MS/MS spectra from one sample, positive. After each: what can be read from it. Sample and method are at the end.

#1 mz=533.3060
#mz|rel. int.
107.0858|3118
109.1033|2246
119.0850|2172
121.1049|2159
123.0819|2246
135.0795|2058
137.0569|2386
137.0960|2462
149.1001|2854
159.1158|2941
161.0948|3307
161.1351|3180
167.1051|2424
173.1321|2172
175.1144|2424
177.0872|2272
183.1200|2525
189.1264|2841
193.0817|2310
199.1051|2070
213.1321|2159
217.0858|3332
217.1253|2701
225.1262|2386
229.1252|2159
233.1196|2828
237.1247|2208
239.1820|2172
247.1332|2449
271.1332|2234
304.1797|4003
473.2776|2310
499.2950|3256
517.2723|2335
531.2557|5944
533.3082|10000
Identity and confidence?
Best ion formula, uncertain: C28H46NaO8+. This scan alone may not settle the call. Observed at 4.2 min.

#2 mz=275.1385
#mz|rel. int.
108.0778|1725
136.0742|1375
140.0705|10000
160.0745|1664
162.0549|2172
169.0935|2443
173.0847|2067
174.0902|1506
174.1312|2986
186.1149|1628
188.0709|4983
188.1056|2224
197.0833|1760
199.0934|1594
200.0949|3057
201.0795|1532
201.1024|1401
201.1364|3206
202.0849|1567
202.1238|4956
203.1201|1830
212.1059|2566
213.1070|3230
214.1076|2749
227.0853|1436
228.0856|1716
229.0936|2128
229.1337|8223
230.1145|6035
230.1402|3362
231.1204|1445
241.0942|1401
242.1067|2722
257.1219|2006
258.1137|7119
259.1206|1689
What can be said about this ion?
Likely formula C15H18N2O3 ([M+H]+, ion C15H19N2O3+). Observed at 4.2 min.

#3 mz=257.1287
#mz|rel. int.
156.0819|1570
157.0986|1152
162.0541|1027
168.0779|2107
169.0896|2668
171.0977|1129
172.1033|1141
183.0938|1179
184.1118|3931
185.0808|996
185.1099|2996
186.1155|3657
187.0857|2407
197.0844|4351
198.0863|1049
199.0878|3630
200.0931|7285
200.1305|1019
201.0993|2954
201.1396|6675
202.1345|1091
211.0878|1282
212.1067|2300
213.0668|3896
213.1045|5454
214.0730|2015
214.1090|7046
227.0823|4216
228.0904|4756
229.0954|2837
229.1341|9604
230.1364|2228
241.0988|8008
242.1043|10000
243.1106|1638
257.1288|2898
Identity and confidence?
Ion formula C15H17N2O2+; adduct and structure open. This scan alone may not settle the call. Observed at 4.3 min.

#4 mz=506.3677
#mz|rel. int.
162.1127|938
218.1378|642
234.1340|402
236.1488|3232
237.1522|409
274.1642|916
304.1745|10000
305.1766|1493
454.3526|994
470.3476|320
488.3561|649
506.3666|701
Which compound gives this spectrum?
Best ion formula, uncertain: C26H52NO8+. Observed at 4.3 min.
Peak assignments: 162.1127 C7H16NO3+; 218.1378 C10H20NO4+; 234.1340 C10H20NO5+; 236.1488 C10H22NO5+; 274.1642 C13H24NO5+; 304.1745 C14H26NO6+; 488.3561 C26H50NO7+ loss of H2O; 506.3666 C26H52NO8+ (precursor)

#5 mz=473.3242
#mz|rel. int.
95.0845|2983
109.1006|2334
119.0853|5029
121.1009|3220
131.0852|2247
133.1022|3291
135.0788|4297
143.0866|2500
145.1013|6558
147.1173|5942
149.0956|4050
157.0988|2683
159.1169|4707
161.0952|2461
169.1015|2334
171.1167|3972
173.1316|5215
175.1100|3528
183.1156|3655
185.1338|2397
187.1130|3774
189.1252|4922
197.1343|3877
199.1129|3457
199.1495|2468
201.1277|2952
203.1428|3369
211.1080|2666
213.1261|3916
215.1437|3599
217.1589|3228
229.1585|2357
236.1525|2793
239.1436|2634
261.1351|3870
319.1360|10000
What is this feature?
Best ion formula, uncertain: C29H45O5+. Observed at 4.3 min.
Peak assignments: 95.0845 C7H11+; 109.1006 C8H13+; 119.0853 C9H11+; 121.1009 C9H13+; 131.0852 C10H11+; 145.1013 C11H13+; 147.1173 C11H15+; 149.0956 C10H13O+; 159.1169 C12H15+; 161.0952 C11H13O+; 169.1015 C13H13+; 171.1167 C13H15+; 173.1316 C13H17+; 201.1277 C14H17O+; 203.1428 C14H19O+; 215.1437 C15H19O+; 217.1589 C15H21O+; 229.1585 C16H21O+; 239.1436 C17H19O+

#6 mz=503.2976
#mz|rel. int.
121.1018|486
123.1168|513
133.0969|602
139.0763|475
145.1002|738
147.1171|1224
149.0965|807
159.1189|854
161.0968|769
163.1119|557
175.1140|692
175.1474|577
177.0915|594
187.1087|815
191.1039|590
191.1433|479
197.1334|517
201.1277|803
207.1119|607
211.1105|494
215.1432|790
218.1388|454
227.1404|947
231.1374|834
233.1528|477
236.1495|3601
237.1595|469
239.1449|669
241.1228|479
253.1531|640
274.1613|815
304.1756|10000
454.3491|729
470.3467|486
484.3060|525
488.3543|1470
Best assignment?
Best ion formula, uncertain: C29H43O7+. This scan alone may not settle the call. Much of the strong signal is not assigned to this ion. Observed at 4.3 min.

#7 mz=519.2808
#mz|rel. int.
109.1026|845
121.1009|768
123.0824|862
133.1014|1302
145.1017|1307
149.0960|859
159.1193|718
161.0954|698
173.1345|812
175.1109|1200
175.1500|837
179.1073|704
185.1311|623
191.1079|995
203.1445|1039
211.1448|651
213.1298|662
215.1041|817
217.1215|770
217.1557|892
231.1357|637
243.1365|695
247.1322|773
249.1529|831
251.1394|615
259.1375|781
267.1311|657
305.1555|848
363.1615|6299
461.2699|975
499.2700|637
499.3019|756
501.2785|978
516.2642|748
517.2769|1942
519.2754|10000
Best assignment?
By mass alone: 149.0960 C10H13O+, 145.1017 C11H13+, 133.1014 C10H13+, 121.1009 C9H13+. No confident formula. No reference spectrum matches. Observed at 4.3 min.

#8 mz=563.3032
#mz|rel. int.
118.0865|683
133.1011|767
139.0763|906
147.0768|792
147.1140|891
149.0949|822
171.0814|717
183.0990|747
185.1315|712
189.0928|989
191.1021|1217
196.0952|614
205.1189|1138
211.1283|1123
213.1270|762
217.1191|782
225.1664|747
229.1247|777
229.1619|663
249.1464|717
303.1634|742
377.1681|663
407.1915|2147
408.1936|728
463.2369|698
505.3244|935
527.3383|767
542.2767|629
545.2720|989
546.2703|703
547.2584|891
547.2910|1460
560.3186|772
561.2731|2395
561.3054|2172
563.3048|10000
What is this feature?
By mass alone: 133.1011 C10H13+, 118.0865 C5H12NO2+. No confident formula. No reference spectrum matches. Observed at 4.4 min.

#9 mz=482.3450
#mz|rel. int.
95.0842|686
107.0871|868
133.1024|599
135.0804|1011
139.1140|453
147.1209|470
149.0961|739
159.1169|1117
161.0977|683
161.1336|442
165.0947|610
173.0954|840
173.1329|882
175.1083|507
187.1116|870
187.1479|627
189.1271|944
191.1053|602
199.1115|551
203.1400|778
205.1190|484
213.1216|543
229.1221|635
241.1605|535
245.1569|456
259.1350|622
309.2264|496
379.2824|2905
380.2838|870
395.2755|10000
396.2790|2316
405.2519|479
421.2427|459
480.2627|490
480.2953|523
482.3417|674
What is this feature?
Best ion formula, uncertain: C25H49NNaO6+. This ion alone may not settle the call. Observed at 4.6 min.
Peak assignments: 135.0804 C9H11O+; 149.0961 C10H13O+; 159.1169 C12H15+; 173.0954 C12H13O+; 173.1329 C13H17+; 175.1083 C10H16NaO+; 187.1116 C13H15O+; 187.1479 C14H19+; 189.1271 C13H17O+; 199.1115 C14H15O+; 203.1400 C12H20NaO+; 205.1190 C11H18NaO2+; 229.1221 C15H17O2+; 309.2264 C15H33O6+; 395.2755 C21H40NaO5+ loss of C4H9NO; 482.3417 C25H49NNaO6+ (precursor)

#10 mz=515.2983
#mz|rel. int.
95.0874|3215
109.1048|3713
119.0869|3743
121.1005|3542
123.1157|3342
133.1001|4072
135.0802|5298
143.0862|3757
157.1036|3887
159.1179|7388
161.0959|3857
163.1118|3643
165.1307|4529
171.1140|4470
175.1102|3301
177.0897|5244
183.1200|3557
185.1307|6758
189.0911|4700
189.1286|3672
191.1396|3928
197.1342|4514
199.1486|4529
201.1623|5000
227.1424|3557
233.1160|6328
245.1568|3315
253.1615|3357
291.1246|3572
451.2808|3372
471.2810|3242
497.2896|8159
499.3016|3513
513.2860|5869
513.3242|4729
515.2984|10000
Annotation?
Best ion formula, uncertain: C30H43O7+. This scan alone may not settle the call. Observed at 4.6 min.

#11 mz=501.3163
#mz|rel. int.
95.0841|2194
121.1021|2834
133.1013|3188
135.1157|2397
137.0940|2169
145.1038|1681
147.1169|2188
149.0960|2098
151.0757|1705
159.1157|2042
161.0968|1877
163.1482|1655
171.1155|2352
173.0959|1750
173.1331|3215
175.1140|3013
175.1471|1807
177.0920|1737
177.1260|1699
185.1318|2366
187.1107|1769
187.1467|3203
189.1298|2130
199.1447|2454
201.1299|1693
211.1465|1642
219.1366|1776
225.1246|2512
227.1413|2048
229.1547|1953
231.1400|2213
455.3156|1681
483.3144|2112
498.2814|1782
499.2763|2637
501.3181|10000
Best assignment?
Best ion formula, uncertain: C28H46NaO6+. This scan alone may not settle the call. Observed at 4.6 min.
Peak assignments: 133.1013 C10H13+; 137.0940 C7H14NaO+; 147.1169 C11H15+; 149.0960 C10H13O+; 151.0757 C9H11O2+; 161.0968 C11H13O+; 163.1482 C12H19+; 173.0959 C12H13O+; 173.1331 C13H17+; 175.1471 C13H19+; 185.1318 C14H17+; 187.1107 C13H15O+; 219.1366 C14H19O2+; 225.1246 C14H18NaO+; 227.1413 C14H20NaO+; 501.3181 C28H46NaO6+ (precursor)

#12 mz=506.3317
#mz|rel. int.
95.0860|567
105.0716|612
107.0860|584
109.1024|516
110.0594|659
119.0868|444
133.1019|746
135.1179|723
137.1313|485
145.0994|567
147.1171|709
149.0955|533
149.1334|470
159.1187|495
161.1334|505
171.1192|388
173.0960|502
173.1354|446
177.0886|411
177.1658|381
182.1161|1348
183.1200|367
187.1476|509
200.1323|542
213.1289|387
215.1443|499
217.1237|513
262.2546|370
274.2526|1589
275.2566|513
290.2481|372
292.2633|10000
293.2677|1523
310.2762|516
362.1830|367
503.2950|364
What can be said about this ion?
Best ion formula, uncertain: C25H48NO9+. Observed at 4.7 min.
Peak assignments: 95.0860 C7H11+; 107.0860 C8H11+; 110.0594 C6H8NO+; 133.1019 C10H13+; 147.1171 C11H15+; 149.0955 C10H13O+; 173.0960 C12H13O+; 187.1476 C14H19+; 274.2526 C19H32N+; 292.2633 C19H34NO+

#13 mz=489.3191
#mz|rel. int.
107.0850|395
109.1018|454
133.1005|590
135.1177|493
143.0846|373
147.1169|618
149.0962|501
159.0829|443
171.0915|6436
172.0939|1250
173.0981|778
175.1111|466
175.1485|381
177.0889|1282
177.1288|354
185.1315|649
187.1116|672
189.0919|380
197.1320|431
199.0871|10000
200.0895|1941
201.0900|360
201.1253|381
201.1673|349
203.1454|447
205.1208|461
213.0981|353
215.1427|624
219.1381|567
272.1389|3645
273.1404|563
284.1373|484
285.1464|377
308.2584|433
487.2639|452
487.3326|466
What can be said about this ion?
Best ion formula, uncertain: C29H45O6+. This scan alone may not settle the call. Much of the strong signal is not assigned to this ion. Observed at 4.8 min.

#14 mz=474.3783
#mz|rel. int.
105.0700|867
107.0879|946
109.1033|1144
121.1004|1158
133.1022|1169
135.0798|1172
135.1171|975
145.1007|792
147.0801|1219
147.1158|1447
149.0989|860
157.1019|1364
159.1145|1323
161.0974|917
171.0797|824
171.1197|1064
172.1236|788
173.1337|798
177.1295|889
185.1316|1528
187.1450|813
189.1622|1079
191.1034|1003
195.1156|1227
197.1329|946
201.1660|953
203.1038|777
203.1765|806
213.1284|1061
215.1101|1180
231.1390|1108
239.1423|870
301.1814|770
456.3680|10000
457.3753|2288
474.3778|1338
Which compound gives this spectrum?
Best ion formula, uncertain: C26H52NO6+. Observed at 4.8 min.
Peak assignments: 105.0700 C8H9+; 121.1004 C9H13+; 135.0798 C9H11O+; 135.1171 C10H15+; 145.1007 C11H13+; 147.0801 C10H11O+; 147.1158 C11H15+; 157.1019 C12H13+; 171.0797 C12H11O+; 185.1316 C14H17+; 195.1156 C15H15+; 197.1329 C15H17+; 239.1423 C17H19O+; 456.3680 C26H50NO5+ loss of H2O; 474.3778 C26H52NO6+ (precursor)

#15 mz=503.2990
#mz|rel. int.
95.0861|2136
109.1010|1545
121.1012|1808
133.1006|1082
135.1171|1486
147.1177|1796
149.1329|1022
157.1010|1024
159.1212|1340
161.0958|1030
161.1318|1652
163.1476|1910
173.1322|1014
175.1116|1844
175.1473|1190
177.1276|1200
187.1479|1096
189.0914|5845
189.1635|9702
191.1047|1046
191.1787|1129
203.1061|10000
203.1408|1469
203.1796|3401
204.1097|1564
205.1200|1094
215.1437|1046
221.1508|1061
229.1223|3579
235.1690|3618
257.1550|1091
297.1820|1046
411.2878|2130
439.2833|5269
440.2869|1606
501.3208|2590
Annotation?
Likely formula C29H42O7 ([M+H]+, ion C29H43O7+). Observed at 4.9 min.
Peak assignments: 95.0861 C7H11+; 109.1010 C8H13+; 121.1012 C9H13+; 133.1006 C10H13+; 135.1171 C10H15+; 147.1177 C11H15+; 149.1329 C11H17+; 157.1010 C12H13+; 161.0958 C11H13O+; 161.1318 C12H17+; 163.1476 C12H19+; 173.1322 C13H17+; 175.1116 C12H15O+; 175.1473 C13H19+; 177.1276 C12H17O+; 187.1479 C14H19+; 189.0914 C12H13O2+; 189.1635 C14H21+; 191.1787 C14H23+; 203.1061 C13H15O2+; 203.1796 C15H23+; 215.1437 C15H19O+; 229.1223 C15H17O2+; 235.1690 C15H23O2+; 411.2878 C27H39O3+ loss of C2H4O4; 439.2833 C28H39O4+ loss of CH2O2 + H2O

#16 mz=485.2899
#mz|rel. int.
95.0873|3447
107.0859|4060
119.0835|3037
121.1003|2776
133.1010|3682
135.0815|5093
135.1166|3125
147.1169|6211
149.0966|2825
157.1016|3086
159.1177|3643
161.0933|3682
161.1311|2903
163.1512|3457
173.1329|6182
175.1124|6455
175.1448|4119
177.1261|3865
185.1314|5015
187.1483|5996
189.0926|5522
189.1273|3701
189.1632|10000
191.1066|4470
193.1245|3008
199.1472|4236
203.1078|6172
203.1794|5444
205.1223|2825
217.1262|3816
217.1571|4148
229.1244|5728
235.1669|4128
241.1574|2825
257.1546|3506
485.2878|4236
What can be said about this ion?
Best ion formula, uncertain: C29H41O6+. Observed at 4.9 min.
Peak assignments: 107.0859 C8H11+; 121.1003 C9H13+; 133.1010 C10H13+; 135.1166 C10H15+; 147.1169 C11H15+; 149.0966 C10H13O+; 157.1016 C12H13+; 173.1329 C13H17+; 175.1124 C12H15O+; 185.1314 C14H17+; 187.1483 C14H19+; 189.1273 C13H17O+; 189.1632 C14H21+; 191.1066 C12H15O2+; 199.1472 C15H19+; 203.1794 C15H23+; 205.1223 C13H17O2+; 241.1574 C17H21O+; 257.1546 C17H21O2+; 485.2878 C29H41O6+ (precursor)

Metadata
Organism or sample type: Atta texana
Mass spectrometer: maXis
Extract: dichloromethane-methanol (2:1)
Setting: trash location TT
Material: ant trash material
Method: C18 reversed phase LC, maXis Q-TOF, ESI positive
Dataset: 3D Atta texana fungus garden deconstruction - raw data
